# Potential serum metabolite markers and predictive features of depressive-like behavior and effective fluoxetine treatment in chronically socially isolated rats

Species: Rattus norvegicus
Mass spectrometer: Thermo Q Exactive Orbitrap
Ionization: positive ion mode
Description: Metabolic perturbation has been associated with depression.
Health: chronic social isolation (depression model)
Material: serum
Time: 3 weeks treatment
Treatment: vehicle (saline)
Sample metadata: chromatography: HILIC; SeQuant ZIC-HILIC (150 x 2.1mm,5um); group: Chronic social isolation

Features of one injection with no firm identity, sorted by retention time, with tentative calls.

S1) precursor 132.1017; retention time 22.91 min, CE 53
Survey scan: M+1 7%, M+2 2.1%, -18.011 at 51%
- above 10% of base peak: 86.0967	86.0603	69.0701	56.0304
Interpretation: Likely formula C6H13NO2 ([M+H]+, ion C6H14NO2+). Likely class: Carboxylic acids and derivatives.
Annotated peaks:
69.0701 C5H9+
86.0603 C4H8NO+
86.0967 C5H12N+
Possible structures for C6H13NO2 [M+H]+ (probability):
Leucine, CC(C)CC(N)C(=O)O (0.11)
Isoleucine, CCC(C)C(N)C(=O)O (0.04)
Norleucine, CCCCC(N)C(=O)O (0.04)
other (0.81)

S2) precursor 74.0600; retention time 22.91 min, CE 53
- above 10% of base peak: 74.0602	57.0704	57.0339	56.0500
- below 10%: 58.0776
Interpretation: Likely formula C3H7NO ([M+H]+, ion C3H8NO+). The spectrum may be mixed.

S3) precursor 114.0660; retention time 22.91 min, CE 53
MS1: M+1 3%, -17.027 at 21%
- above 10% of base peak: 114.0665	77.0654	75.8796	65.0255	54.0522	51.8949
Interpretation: Best ion formula, uncertain: C4H8N3O+. This scan alone may not settle the call.

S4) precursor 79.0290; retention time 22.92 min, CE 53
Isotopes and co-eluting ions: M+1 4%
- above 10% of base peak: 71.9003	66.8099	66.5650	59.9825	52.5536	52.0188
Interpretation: Likely formula C4H2N2 ([M+H]+, ion C4H3N2+).
Annotated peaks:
52.0188 C3H2N+
Possible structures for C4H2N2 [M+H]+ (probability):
fumaronitrile, N#CC=CC#N (0.14)
other (0.86)

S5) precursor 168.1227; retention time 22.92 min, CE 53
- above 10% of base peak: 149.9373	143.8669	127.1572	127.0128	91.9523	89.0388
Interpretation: Best ion formula, uncertain: C6H18NO4+. Another ion of the same compound would help confirm this. Much of the strong signal is not assigned to this ion. The spectrum may be mixed.

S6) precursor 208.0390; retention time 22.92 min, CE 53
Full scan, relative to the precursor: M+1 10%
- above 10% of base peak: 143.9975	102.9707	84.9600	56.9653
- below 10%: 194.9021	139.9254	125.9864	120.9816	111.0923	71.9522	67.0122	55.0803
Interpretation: Reads as inorganic or metal-containing ion.

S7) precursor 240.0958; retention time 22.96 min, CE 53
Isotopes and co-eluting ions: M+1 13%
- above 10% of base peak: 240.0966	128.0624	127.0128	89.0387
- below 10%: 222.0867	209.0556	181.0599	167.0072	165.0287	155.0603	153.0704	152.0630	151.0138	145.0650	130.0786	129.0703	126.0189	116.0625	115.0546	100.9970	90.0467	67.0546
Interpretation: Composition C13H17ClNO+; not identified further. What was isolated is the M+2 isotope of that ion.

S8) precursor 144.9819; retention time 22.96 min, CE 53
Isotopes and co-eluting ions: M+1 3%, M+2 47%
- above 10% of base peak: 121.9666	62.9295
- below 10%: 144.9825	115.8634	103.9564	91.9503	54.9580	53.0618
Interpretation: Reads as inorganic or metal-containing ion.
